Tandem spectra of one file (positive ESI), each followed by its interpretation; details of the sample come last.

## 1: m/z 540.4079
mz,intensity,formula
57.0331,55,C3H5O+
59.0488,27,C3H7O+
81.0695,11,C6H9+
97.0644,4,
99.0800,42,C6H11O+
101.0955,9,C6H13O+
115.0749,35,C6H11O2+
117.0905,22,C6H13O2+
157.1219,100,C9H17O2+
159.1374,4,C9H19O2+
175.1327,6,C9H19O3+
215.1646,4,
233.1749,2,
Annotation: Likely formula C27H54O9 ([M+NH4]+, ion C27H58NO9+). Class: Organooxygen compounds. tR 1065 s.
Structure candidates for C27H54O9 [M+NH4]+, most likely first: C=CCOCC(C)OCC(C)OCC(C)OCC(C)OCC(C)OCC(C)OCC(C)OCC(C)O (in silico) (0.19) | C=CCOC(C)COC(C)COC(C)COC(C)COC(C)COC(C)COC(C)COC(C)CO (in silico) (0.03) | other (0.78)

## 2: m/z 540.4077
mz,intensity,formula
57.0331,54,C3H5O+
59.0488,25,C3H7O+
69.0696,2,
81.0695,10,C6H9+
97.0645,5,C6H9O+
99.0800,42,C6H11O+
101.0958,11,C6H13O+
115.0750,37,C6H11O2+
117.0906,20,C6H13O2+
157.1219,100,C9H17O2+
175.1320,5,C9H19O3+
215.1636,4,
233.1734,3,
Annotation: Likely formula C27H54O9 ([M+NH4]+, ion C27H58NO9+). Class: Organooxygen compounds. tR 1067 s.
Structure candidates for C27H54O9 [M+NH4]+, most likely first: C=CCOCC(C)OCC(C)OCC(C)OCC(C)OCC(C)OCC(C)OCC(C)OCC(C)O (in silico) (0.19) | C=CCOC(C)COC(C)COC(C)COC(C)COC(C)COC(C)COC(C)COC(C)CO (in silico) (0.03) | other (0.78)

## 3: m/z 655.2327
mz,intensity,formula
149.0227,3,C8H5O3+
207.0636,3,C11H11O4+
305.0627,34,C13H14NaO7+
305.0990,17,C14H18NaO6+
345.0930,2,
373.1627,5,C21H25O6+
403.1356,58,C19H24NaO8+
403.1735,20,C22H27O7+
404.1366,2,
404.1785,1,
539.1879,14,
560.9060,1,
569.1567,4,
655.2356,100,precursor
Annotation: Likely formula C32H40O13 ([M+Na]+, ion C32H40NaO13+). This scan alone may not settle the call. tR 1072 s.

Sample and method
Source given for the study: environmental samples
Mass spectrometer: LTQ Orbitrap Elite
Material: bulk seawater dissolved organic matter
Extract: solid phase extraction, PPL 200 mg
Dataset: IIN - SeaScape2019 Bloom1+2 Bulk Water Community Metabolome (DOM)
